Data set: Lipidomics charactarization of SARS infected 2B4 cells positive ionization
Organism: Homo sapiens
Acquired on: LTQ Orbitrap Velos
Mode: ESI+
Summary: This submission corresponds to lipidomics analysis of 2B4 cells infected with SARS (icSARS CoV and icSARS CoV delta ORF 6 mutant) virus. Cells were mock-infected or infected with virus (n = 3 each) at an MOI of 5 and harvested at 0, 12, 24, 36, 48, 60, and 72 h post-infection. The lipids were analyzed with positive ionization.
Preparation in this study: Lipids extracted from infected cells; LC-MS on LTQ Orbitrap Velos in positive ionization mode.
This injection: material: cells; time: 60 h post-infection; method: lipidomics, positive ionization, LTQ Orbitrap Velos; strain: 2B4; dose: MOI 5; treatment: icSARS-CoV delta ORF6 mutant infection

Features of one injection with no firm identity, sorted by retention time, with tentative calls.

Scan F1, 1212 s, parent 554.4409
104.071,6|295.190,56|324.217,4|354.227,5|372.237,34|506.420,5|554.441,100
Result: Best ion formula, uncertain: C32H60NO6+. This scan alone may not settle the call.

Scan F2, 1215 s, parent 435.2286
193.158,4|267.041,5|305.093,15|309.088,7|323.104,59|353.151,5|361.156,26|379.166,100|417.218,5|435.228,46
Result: Ranked ion formulas (unconfirmed): C24H36O5P+ (97% of fragment height). Mass differences fit C4H8 to 379.166.

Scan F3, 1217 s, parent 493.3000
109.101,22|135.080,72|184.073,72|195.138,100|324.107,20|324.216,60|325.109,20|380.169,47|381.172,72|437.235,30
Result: Small ions: 109.101 C8H13+.

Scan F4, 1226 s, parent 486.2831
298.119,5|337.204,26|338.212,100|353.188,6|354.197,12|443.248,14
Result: Best ion formula, uncertain: C28H40NO6+. This scan alone may not settle the call.

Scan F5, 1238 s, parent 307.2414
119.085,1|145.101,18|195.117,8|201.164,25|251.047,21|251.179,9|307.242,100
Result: Mass differences fit C4H8 to 251.179. Small ions: 145.101 C11H13+.

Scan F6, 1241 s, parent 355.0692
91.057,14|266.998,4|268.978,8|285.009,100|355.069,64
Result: Likely siloxane background ion.

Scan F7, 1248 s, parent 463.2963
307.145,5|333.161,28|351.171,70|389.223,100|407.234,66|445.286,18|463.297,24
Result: Ranked ion formulas (unconfirmed): C27H44O4P+ (95% of fragment height); C29H39N2O3+ (95% of fragment height). Mass differences fit H2O to 445.286, C4H8 to 407.234.

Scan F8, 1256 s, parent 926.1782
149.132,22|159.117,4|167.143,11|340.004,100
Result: Small ions: 167.143 C11H19O+, 149.132 C11H17+.

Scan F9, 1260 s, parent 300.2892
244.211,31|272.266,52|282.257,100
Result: The ion is C18H38NO2+. This scan alone may not settle the call.

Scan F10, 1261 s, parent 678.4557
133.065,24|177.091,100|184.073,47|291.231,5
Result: Ranked ion formulas (unconfirmed): C38H64NO9+ (96% of fragment height). If right, neutral C38H63NO9, [M+H]+. Under C38H64NO9+: main product ions: 291.231 C19H31O2+, 177.091 C11H13O2+, 133.065 C9H9O+.

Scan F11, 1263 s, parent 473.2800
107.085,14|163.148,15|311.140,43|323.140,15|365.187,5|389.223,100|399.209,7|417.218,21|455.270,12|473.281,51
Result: Ranked ion formulas (unconfirmed): C28H42O4P+ (90% of fragment height). Mass differences fit H2O to 455.270, C4H8 to 417.218. Small ions: 163.148 C12H19+, 107.085 C8H11+.

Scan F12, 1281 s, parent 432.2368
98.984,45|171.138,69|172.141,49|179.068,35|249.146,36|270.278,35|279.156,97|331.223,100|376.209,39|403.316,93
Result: No confident match or formula.

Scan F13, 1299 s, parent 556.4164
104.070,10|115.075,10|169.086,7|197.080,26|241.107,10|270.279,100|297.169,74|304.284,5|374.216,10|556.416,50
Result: Ranked ion formulas (unconfirmed): C31H58NO7+ (93% of fragment height). Small ions: 104.070 C4H10NO2+.

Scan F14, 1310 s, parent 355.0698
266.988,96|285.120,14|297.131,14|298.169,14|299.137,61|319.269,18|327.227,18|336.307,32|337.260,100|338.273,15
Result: Likely siloxane background ion. This scan alone may not settle the call.

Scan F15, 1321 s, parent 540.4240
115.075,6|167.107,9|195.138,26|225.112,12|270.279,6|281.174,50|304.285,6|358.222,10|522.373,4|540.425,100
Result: Fragment formulas: 358.222 C18H32NO6+, 281.174 C16H25O4+, 225.112 C12H17O4+, 195.138 C12H19O2+. Best ion formula, uncertain: C31H58NO6+.
